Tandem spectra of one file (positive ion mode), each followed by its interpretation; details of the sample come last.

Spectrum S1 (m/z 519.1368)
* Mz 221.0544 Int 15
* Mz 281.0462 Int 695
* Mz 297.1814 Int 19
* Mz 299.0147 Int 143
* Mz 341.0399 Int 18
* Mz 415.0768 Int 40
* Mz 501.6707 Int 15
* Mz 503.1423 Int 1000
Reads as siloxane background ion. A better scan would help confirm this. (p = 0.93). Retention time: 55.6 min.

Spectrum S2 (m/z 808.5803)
* Mz 95.0854 Int 21
* Mz 109.1011 Int 11
* Mz 121.1012 Int 15
* Mz 135.1171 Int 17
* Mz 146.9820 Int 1000 "C2H5NaO4P+"
* Mz 184.0735 Int 220
* Mz 247.2425 Int 14
* Mz 265.2530 Int 57 "C18H33O+"
* Mz 467.2544 Int 80 "C23H41NaO6P+"
* Mz 504.3465 Int 25
* Mz 526.3278 Int 15
* Mz 603.5355 Int 494 "C39H71O4+"
* Mz 625.5173 Int 807
* Mz 749.5098 Int 172 "C41H75NaO8P+"
* Mz 808.5833 Int 61 "C44H84NNaO8P+ precursor"
The ion is C44H84NNaO8P+. A better scan would help confirm this. (p = 0.93). Retention time: 55.7 min.

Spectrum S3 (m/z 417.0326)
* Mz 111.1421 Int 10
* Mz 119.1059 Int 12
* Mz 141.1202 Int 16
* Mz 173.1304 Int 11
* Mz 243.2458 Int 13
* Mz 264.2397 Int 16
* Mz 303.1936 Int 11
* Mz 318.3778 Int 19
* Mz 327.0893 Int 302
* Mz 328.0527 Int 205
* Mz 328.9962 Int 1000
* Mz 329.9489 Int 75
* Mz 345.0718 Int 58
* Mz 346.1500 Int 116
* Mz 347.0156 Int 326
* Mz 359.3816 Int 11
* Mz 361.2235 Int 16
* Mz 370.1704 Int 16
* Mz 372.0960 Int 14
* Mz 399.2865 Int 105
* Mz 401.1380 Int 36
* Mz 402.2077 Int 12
Reads as inorganic or metal-containing ion. A better scan would help confirm this. (p = 0.78). Retention time: 55.7 min.

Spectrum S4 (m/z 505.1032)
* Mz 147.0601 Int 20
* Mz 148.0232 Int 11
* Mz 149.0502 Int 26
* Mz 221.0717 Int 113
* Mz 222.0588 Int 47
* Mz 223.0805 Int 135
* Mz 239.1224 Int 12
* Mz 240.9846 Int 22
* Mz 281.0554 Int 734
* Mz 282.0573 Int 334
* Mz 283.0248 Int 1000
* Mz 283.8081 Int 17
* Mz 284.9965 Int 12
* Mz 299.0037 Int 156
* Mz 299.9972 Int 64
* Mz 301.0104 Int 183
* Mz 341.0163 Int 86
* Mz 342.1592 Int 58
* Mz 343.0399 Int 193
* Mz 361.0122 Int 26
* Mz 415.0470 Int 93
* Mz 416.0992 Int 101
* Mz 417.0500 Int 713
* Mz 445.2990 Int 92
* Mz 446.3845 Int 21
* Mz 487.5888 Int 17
Reads as siloxane background ion. A better scan would help confirm this. (p = 0.93). Retention time: 55.7 min.

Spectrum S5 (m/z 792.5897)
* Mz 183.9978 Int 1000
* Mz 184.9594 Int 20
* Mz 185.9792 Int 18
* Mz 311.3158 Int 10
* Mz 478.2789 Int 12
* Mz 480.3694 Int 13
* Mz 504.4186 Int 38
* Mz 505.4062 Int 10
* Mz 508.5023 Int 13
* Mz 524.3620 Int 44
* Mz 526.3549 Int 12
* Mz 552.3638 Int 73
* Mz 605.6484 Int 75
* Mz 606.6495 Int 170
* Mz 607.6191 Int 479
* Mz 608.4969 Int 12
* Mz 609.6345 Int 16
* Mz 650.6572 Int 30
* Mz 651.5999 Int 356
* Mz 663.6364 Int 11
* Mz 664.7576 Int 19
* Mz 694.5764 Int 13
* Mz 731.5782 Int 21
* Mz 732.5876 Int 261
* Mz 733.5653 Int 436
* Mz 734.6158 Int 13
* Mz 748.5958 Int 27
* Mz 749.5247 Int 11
Ion formula probably C46H83NO7P+. A better scan would help confirm this. Much of the strong signal is not assigned to this ion. Retention time: 55.8 min.

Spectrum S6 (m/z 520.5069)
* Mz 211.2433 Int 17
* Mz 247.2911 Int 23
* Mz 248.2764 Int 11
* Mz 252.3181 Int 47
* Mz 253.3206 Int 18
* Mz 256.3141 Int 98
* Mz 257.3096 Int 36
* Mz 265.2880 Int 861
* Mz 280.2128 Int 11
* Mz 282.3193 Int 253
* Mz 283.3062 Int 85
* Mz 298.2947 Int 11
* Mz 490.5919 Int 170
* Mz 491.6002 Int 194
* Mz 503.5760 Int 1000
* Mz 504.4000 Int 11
The ion is C34H66NO2+. A better scan would help confirm this. Much of the strong signal is not assigned to this ion. Retention time: 55.9 min.

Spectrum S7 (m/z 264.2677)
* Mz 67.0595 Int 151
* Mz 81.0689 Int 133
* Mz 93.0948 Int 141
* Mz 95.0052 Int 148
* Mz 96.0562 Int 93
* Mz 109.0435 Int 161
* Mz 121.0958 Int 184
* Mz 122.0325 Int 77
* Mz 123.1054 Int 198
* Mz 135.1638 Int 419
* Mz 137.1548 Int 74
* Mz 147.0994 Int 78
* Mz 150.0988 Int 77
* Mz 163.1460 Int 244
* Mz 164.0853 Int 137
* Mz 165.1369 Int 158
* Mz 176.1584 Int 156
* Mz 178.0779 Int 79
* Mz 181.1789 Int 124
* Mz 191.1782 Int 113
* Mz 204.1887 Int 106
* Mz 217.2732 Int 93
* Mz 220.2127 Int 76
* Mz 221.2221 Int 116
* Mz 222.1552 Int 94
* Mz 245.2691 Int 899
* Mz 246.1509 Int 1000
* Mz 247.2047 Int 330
Ion formula probably C18H34N+. Much of the strong signal is not assigned to this ion. Retention time: 56.0 min.

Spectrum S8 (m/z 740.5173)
* Mz 93.0696 Int 20
* Mz 95.0853 Int 129 "C7H11+"
* Mz 97.1010 Int 60 "C7H13+"
* Mz 107.0853 Int 18
* Mz 109.1011 Int 99 "C8H13+"
* Mz 111.1167 Int 27
* Mz 120.9661 Int 1000
* Mz 121.1011 Int 54 "C9H13+"
* Mz 123.1168 Int 45 "C9H15+"
* Mz 135.1168 Int 54 "C10H15+"
* Mz 137.1326 Int 22
* Mz 145.9978 Int 62 "C2H6NNaO3P+"
* Mz 146.9818 Int 24
* Mz 149.1327 Int 28
* Mz 151.1483 Int 16
* Mz 164.0085 Int 799 "C2H8NNaO4P+"
* Mz 176.9920 Int 26
* Mz 239.2370 Int 43 "C16H31O+"
* Mz 247.2425 Int 28
* Mz 265.2527 Int 65 "C18H33O+"
* Mz 313.2736 Int 16
* Mz 339.2897 Int 17
* Mz 415.2223 Int 56 "C19H37NaO6P+"
* Mz 433.2325 Int 54 "C19H39NaO7P+"
* Mz 441.2380 Int 94 "C21H39NaO6P+"
* Mz 577.5189 Int 604
* Mz 599.5010 Int 230 "C37H68NaO4+"
* Mz 617.5122 Int 23
The ion is C39H76NNaO8P+. (p = 0.93). Retention time: 56.1 min.

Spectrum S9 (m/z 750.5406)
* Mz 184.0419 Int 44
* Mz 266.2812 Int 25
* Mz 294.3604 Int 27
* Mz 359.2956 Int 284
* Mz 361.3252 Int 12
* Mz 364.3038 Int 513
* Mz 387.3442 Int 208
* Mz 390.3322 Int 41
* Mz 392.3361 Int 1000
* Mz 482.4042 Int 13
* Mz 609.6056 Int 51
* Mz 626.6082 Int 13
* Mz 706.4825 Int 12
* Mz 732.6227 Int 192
Ion formula probably C43H77NO7P+. A better scan would help confirm this. Retention time: 56.6 min.

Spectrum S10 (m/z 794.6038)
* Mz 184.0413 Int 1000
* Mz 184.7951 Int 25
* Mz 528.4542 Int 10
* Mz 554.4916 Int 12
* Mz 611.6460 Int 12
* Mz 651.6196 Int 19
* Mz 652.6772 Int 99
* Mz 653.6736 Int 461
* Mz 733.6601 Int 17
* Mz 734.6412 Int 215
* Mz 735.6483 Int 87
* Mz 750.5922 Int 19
Ion formula probably C46H85NO7P+. A better scan would help confirm this. Much of the strong signal is not assigned to this ion. Retention time: 56.6 min.

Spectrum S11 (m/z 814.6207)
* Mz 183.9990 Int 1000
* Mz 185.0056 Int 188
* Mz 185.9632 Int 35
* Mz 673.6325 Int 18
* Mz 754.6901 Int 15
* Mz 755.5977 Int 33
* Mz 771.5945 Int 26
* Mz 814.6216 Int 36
Ion formula probably C46H87NO8P+. The selected precursor is its M+2 isotope peak. Retention time: 56.7 min.

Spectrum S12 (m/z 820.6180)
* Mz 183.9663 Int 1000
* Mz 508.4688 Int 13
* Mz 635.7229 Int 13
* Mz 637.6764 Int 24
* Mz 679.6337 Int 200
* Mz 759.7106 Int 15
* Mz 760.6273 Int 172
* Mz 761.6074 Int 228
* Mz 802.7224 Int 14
Ion formula probably C48H87NO7P+. A better scan would help confirm this. Much of the strong signal is not assigned to this ion. Retention time: 56.7 min.

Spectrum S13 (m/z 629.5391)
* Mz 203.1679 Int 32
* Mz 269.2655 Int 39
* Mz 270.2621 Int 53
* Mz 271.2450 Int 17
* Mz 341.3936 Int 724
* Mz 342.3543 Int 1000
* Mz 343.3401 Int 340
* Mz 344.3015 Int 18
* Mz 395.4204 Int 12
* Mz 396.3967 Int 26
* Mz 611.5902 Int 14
Ion formula probably C41H71O4+. The selected precursor is its M+2 isotope peak. Retention time: 56.8 min.

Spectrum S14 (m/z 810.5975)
* Mz 184.0070 Int 1000
* Mz 184.9981 Int 19
* Mz 524.4070 Int 20
* Mz 526.3984 Int 16
* Mz 625.6149 Int 40
* Mz 626.6151 Int 151
* Mz 627.6200 Int 52
* Mz 630.6581 Int 22
* Mz 749.6553 Int 89
* Mz 750.6167 Int 881
* Mz 751.5899 Int 298 "C44H82NO6P+•"
* Mz 752.6763 Int 15
Likely the lipid PC 38:4 (C46H84NO8P, [M+H]+). (p = 0.71). Retention time: 56.8 min.

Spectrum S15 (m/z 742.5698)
* Mz 95.0854 Int 15
* Mz 99.1168 Int 13
* Mz 109.1011 Int 17
* Mz 113.1324 Int 14
* Mz 123.1170 Int 12
* Mz 146.9820 Int 931 "C2H5NaO4P+"
* Mz 184.0734 Int 237
* Mz 239.2372 Int 33
* Mz 279.2696 Int 15
* Mz 280.2719 Int 15
* Mz 297.2781 Int 14
* Mz 401.2414 Int 13
* Mz 537.5242 Int 761 "C35H69O3+"
* Mz 559.5067 Int 234
* Mz 682.4809 Int 20
* Mz 683.4990 Int 1000 "C37H73NaO7P+"
* Mz 742.5731 Int 87 "C40H82NNaO7P+ precursor"
Ion formula probably C40H82NNaO7P+. (p = 0.71). Retention time: 57.1 min.

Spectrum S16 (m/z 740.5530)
* Mz 93.0696 Int 36
* Mz 95.0854 Int 85 "C7H11+"
* Mz 97.0646 Int 43 "C6H9O+"
* Mz 97.1010 Int 37
* Mz 107.0855 Int 35
* Mz 109.1011 Int 69 "C8H13+"
* Mz 119.0855 Int 17
* Mz 120.9662 Int 20
* Mz 121.1012 Int 70 "C9H13+"
* Mz 123.1168 Int 36
* Mz 135.1169 Int 53 "C10H15+"
* Mz 146.9819 Int 1000 "C2H5NaO4P+"
* Mz 149.1325 Int 24
* Mz 164.0085 Int 31
* Mz 239.2374 Int 21
* Mz 261.2576 Int 21
* Mz 279.2683 Int 390 "C19H35O+"
* Mz 351.2895 Int 45 "C22H39O3+"
* Mz 361.2732 Int 25
* Mz 362.2774 Int 40
* Mz 363.2861 Int 35
* Mz 379.2805 Int 18
* Mz 535.5087 Int 193
* Mz 557.4910 Int 110
* Mz 577.5193 Int 33
* Mz 599.4885 Int 26
* Mz 681.4828 Int 568 "C37H71NaO7P+"
* Mz 740.5591 Int 62 "C40H80NNaO7P+ precursor"
Ion C40H80NNaO7P+, likely [M+Na]+ of C40H80NO7P; structure open. (p = 0.88). Retention time: 57.1 min.

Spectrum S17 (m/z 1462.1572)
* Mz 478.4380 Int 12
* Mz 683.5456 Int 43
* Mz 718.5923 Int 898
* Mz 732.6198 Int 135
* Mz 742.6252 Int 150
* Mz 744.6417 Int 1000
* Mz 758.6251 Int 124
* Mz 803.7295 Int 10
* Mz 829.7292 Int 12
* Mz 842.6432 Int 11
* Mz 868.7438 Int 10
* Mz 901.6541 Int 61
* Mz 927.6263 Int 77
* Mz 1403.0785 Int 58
Ion formula probably C80H164N2NaO14P2+. Another ion of the same compound would help confirm this. Much of the strong signal is not assigned to this ion. Retention time: 57.2 min.

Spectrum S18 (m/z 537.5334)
* Mz 281.2961 Int 282 "C18H37N2+"
* Mz 282.2796 Int 1000 "C18H36NO+"
* Mz 283.2827 Int 53
* Mz 299.3063 Int 525 "C18H39N2O+"
* Mz 300.3094 Int 28
* Mz 537.5367 Int 27 "C34H69N2O2+ precursor"
Tentatively N-[2-(hexadecanoylamino)ethyl]hexadecanamide, CCCCCCCCCCCCCCCC(=O)NCCNC(=O)CCCCCCCCCCCCCCC or a related isomer (C34H68N2O2, [M+H]+). (p = 0.68). Retention time: 57.3 min.
Chance of each structure for C34H68N2O2 [M+H]+: 0.68 N-[2-(hexadecanoylamino)ethyl]hexadecanamide, CCCCCCCCCCCCCCCC(=O)NCCNC(=O)CCCCCCCCCCCCCCC; 0.32 something else

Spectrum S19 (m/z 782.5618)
* Mz 91.0540 Int 16
* Mz 93.0697 Int 11
* Mz 95.0854 Int 35
* Mz 97.1011 Int 15
* Mz 105.0698 Int 15
* Mz 107.0855 Int 11
* Mz 109.1012 Int 23
* Mz 119.0856 Int 23
* Mz 121.1013 Int 13
* Mz 123.1169 Int 15
* Mz 124.9999 Int 22
* Mz 131.0854 Int 11
* Mz 133.1013 Int 20
* Mz 135.1172 Int 10
* Mz 146.9820 Int 237 "C2H5NaO4P+"
* Mz 184.0734 Int 1000
* Mz 203.1796 Int 41 "C15H23+"
* Mz 267.2685 Int 15
* Mz 341.3052 Int 226 "C21H41O3+"
* Mz 344.2956 Int 14
* Mz 395.3160 Int 14
* Mz 467.2535 Int 13
* Mz 577.5195 Int 120
* Mz 599.5013 Int 196
* Mz 627.5350 Int 261
* Mz 641.5507 Int 89
* Mz 723.4946 Int 60 "C39H73NaO8P+"
* Mz 782.5701 Int 22 "C42H82NNaO8P+ precursor"
Ion formula probably C42H82NNaO8P+. A better scan would help confirm this. (p = 0.69). Retention time: 57.3 min.

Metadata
Source: Homo sapiens
Instrument: LTQ Orbitrap Velos
Study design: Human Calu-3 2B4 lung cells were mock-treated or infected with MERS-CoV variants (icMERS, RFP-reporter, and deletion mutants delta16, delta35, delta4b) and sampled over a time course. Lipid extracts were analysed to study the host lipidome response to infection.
Time: 3 hours
Material: Calu-3 2B4 cells
Method: lipidomics, positive mode
Treatment: MERS-CoV delta4b mutant infection
Project: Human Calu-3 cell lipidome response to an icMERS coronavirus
